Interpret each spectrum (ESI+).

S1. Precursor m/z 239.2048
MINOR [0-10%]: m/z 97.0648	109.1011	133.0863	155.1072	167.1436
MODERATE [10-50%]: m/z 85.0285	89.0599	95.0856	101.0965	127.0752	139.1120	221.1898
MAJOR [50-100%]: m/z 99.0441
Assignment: No formula scored well. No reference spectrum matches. Observed at 5.4 min.

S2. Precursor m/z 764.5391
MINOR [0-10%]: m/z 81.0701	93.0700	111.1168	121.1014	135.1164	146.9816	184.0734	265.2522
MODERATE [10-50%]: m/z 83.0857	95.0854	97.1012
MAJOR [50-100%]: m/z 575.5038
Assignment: Fragments with one fitting formula: 121.1014 C9H13+, 111.1168 C8H15+, 97.1012 C7H13+, 95.0854 C7H11+, 93.0700 C7H9+, 83.0857 C6H11+, 81.0701 C6H9+. No formula scored well. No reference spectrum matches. Observed at 5.4 min.

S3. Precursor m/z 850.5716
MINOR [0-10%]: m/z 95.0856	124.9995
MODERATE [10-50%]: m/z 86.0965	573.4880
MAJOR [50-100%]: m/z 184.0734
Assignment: Fragments with one fitting formula: 95.0856 C7H11+, 86.0965 C5H12N+. No formula scored well. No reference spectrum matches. Observed at 5.5 min.

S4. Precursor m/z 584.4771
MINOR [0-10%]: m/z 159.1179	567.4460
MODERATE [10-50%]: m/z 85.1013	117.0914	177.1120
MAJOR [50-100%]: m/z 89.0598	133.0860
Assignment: [M+NH4]+ of C30H62O9; a weak lead is CCCCCCCCCCCCCCOCCOCCOCCOCCOCCOCCOCCOCCO or something close to it. Observed at 5.7 min.
Chance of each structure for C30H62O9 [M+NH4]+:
  CCCCCCCCCCCCCCOCCOCCOCCOCCOCCOCCOCCOCCO 0.58
  not listed 0.42
Annotated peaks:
  567.4460: C30H63O9+ (NH3 lost)
  177.1120: C8H17O4+
  159.1179: C12H15+
  133.0860: C6H13O3+
  117.0914: C6H13O2+
  89.0598: C4H9O2+
  85.1013: C6H13+

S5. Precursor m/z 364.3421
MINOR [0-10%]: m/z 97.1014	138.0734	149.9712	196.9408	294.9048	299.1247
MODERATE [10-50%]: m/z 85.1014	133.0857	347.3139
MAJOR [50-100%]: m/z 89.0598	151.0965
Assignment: [M+NH4]+ of C20H42O4; a weak lead is 2-[2-(2-tetradecoxyethoxy)ethoxy]ethanol, CCCCCCCCCCCCCCOCCOCCOCCO or something close to it. Class: Organooxygen compounds. Observed at 5.7 min.
Chance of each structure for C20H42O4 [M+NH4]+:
  2-[2-(2-tetradecoxyethoxy)ethoxy]ethanol, CCCCCCCCCCCCCCOCCOCCOCCO 0.61
  not listed 0.39
Annotated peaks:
  151.0965: C6H15O4+
  97.1014: C7H13+
  85.1014: C6H13+

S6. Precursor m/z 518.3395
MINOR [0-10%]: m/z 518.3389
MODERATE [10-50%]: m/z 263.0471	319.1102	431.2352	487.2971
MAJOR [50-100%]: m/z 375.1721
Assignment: Neutral losses: CH5N to 487.2971. Tentative formulas, best first: C30H49NO4P+ 0.30. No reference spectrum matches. Observed at 6.2 min.

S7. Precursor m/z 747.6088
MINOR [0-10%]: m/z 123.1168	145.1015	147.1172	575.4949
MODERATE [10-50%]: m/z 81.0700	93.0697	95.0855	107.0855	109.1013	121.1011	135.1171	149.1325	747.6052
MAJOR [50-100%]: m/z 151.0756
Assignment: Fragments with one fitting formula: 149.1325 C11H17+, 147.1172 C11H15+, 145.1015 C11H13+, 135.1171 C10H15+, 123.1168 C9H15+, 121.1011 C9H13+, 109.1013 C8H13+, 107.0855 C8H11+, 95.0855 C7H11+, 93.0697 C7H9+, 81.0700 C6H9+. Tentative formulas, best first: C53H79O2+ 0.48; C41H83N2O9+ 0.16. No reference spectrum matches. Observed at 7.4 min.

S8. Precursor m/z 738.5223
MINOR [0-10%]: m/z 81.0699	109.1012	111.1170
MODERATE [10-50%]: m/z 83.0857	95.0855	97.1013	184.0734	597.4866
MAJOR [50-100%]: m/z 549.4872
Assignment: Fragments with one fitting formula: 111.1170 C8H15+, 109.1012 C8H13+, 97.1013 C7H13+, 95.0855 C7H11+, 83.0857 C6H11+. Tentative formulas, best first: C47H68N3O4+ 0.08. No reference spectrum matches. Observed at 7.7 min.

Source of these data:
Organism: Cucumis melo
Acquired on: Q Exactive
This injection: material: leaf 6; treatment: Pseudomonas 1606
Study: bacterized plants
MassIVE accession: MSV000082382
